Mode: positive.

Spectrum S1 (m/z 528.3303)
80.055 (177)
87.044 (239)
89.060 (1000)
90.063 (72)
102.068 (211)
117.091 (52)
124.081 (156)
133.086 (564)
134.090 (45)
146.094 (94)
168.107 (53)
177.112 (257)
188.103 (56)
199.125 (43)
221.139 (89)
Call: Tentative formulas, best first: C24H51NO9P+ (score 0.16, explains 81%). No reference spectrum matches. Eluted at 433 s.

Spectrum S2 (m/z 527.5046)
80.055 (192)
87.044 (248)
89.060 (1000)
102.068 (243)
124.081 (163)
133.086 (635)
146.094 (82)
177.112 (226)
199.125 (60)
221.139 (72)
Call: No formula scored well. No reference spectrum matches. Eluted at 434 s.

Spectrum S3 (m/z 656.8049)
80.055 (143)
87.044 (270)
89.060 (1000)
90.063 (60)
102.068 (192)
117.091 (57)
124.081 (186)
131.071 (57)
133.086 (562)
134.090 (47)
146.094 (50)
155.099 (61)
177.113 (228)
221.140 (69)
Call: No formula scored well. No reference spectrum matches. Eluted at 437 s.

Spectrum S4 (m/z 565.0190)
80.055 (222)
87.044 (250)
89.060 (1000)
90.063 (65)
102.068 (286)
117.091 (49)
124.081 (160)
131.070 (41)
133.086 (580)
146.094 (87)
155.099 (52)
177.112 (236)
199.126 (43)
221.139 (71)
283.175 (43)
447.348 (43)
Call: No formula scored well. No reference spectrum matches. Eluted at 439 s.

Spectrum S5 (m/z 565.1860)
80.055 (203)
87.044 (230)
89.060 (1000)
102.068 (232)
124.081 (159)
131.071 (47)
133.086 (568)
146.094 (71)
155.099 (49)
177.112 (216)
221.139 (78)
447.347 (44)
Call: No formula scored well. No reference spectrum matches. Eluted at 439 s.

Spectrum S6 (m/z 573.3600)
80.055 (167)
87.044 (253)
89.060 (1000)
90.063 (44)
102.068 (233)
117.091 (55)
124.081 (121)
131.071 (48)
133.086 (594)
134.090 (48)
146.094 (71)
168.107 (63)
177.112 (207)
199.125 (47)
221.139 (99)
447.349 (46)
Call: No formula scored well. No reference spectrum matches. Eluted at 440 s.

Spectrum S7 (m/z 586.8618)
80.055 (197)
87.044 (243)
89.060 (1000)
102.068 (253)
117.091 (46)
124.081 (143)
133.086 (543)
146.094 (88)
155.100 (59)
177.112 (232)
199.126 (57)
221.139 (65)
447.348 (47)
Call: No formula scored well. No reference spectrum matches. Eluted at 443 s.

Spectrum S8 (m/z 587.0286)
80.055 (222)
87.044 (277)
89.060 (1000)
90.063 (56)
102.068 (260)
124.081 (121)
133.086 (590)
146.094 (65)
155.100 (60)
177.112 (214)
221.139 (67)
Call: No formula scored well. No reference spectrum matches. Eluted at 444 s.

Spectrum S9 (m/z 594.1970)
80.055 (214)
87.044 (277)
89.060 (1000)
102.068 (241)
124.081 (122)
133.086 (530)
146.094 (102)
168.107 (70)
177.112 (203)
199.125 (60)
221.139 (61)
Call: No formula scored well. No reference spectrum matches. Eluted at 445 s.

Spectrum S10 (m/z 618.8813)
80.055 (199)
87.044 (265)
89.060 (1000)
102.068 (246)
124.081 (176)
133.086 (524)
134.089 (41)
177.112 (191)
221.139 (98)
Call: No formula scored well. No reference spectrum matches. Eluted at 447 s.

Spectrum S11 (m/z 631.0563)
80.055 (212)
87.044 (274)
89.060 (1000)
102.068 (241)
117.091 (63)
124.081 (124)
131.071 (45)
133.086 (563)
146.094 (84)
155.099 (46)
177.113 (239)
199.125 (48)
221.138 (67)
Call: No formula scored well. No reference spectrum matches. Eluted at 447 s.

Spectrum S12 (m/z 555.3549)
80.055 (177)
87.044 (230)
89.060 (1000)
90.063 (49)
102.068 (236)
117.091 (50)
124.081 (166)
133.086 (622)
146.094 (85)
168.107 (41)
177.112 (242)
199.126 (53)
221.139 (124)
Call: No formula scored well. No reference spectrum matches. Eluted at 447 s.

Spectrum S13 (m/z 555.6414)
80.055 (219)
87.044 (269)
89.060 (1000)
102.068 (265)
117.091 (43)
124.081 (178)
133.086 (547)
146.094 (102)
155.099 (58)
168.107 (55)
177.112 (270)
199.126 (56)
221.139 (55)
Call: No formula scored well. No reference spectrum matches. Eluted at 448 s.

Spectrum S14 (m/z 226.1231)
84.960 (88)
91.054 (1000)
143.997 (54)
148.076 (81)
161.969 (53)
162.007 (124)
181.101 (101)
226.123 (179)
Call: Ion formula probably C15H16NO+. Eluted at 543 s.
Peaks: 91.054 C7H7+; 148.076 C9H10NO+; 181.101 C14H13+; 226.123 C15H16NO+ precursor

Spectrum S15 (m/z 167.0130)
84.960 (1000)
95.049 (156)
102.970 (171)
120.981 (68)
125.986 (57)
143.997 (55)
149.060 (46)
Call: Reads as inorganic or metal-containing ion. Eluted at 586 s.

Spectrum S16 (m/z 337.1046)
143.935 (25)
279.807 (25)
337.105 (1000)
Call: Ion formula C18H18NaO5+; adduct and structure open. This ion alone may not settle the call. Eluted at 601 s.

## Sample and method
Acquired on: Q-Exactive
Method: Q-Exactive LC-MS/MS
Run type: blank
Data set: DOM Scripps Pier - 02162016
Keywords: dissolved organic matter, metabolomics, non-targted LC-MS/MS
Repository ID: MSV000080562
